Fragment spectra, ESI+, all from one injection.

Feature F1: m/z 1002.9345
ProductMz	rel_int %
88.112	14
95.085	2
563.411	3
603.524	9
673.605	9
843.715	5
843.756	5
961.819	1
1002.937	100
Best ion formula, uncertain: C64H124NO6+. Estimated probability 0.57. Retention 671 s.
Peaks:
1002.937 C64H124NO6+ (precursor)
673.605 C43H79NO4+•
603.524 C38H69NO4+•
95.085 C7H11+

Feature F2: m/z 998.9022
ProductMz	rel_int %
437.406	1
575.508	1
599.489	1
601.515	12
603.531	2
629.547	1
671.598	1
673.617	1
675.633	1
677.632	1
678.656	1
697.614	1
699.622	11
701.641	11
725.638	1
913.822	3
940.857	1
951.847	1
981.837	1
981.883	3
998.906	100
Best ion formula, uncertain: C64H120NO6+. A better scan would help confirm this. Estimated probability 0.71. Retention 677 s.
Peaks:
998.906 C64H120NO6+ (precursor)
981.883 C64H117O6+ (loss of NH3)
913.822 C59H109O6+ (loss of C5H11N)
701.641 C46H85O4+
699.622 C45H81NO4+•
697.614 C46H81O4+
678.656 C47H84NO+
675.633 C44H83O4+
673.617 C44H81O4+
671.598 C44H79O4+
629.547 C41H73O4+
603.531 C39H71O4+
575.508 C37H67O4+

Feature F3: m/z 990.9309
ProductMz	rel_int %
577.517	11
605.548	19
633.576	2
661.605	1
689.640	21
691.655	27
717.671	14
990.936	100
Ion formula C63H124NO6+; adduct and structure open. Class: Glycerolipids. Estimated probability 1.00. Retention 715 s.
Peaks:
990.936 C63H124NO6+ (precursor)
717.671 C47H89O4+
689.640 C45H85O4+
605.548 C39H73O4+
577.517 C37H69O4+

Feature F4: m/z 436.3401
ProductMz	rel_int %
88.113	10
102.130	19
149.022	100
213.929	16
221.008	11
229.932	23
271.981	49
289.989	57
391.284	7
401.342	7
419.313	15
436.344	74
Best ion formula, uncertain: C26H46NO4+. Another ion of the same compound would help confirm this. Much of the strong signal is not assigned to this ion. Retention 718 s.

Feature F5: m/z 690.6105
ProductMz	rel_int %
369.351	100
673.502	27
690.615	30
A weak lead: CE 20:4, C47H76O2, [M+NH4]+. Estimated probability 0.67. Retention 776 s.
Peaks:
690.615 C47H80NO2+ (precursor)
369.351 C27H45+

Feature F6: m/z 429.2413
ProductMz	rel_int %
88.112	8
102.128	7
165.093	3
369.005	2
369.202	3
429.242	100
By mass alone: 102.128 C6H16N+, 88.112 C5H14N+. Retention 800 s.

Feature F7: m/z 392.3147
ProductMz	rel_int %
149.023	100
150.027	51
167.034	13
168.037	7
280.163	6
Best ion formula, uncertain: C24H42NO3+. This spectrum alone may not be enough to confirm it. Estimated probability 0.76. Retention 813 s.
Peaks:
149.023 C8H5O3+

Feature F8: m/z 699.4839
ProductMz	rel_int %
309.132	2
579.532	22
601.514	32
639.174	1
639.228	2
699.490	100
Losses from the precursor: H3PO4 to 601.514. Ranked ion formulas (unconfirmed): C39H73O6P2+ (score 0.15, explains 80%). Retention 860 s.

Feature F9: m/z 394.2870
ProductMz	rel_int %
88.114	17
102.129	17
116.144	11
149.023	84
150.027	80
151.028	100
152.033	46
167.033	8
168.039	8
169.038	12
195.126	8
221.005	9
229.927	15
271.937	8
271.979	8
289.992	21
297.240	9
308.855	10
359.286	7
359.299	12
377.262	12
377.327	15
Losses from the precursor: NH3 to 377.262. By mass alone: 168.039 C6H6N3O3+, 116.144 C7H18N+. Retention 894 s.

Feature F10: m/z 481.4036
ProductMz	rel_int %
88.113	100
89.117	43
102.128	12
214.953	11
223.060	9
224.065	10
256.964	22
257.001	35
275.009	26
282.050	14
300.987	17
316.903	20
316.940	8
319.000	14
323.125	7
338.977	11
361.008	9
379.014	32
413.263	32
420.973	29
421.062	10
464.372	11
By mass alone: 102.128 C6H16N+, 88.113 C5H14N+. Retention 917 s.

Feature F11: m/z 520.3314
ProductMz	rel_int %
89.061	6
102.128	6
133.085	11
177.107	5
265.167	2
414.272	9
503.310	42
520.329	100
Losses from the precursor: NH3 to 503.310. By mass alone: 102.128 C6H16N+, 89.061 C4H9O2+. Often a marker: 89.061 (polyethylene glycol unit); isomers are possible. Retention 955 s.

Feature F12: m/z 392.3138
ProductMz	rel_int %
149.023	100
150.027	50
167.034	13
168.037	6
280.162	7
Best ion formula, uncertain: C24H42NO3+. This spectrum alone may not be enough to confirm it. Estimated probability 0.67. Retention 966 s.
Peaks:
149.023 C8H5O3+

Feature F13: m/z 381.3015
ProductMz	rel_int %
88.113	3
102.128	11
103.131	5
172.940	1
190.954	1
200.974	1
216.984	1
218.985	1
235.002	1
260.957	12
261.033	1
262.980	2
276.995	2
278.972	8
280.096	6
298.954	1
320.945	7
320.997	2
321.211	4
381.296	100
By mass alone: 102.128 C6H16N+, 88.113 C5H14N+. Retention 995 s.

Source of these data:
Organism: Homo sapiens
Time: visit 3
Material: plasma
Clinical group: metabolic syndrome
Dataset: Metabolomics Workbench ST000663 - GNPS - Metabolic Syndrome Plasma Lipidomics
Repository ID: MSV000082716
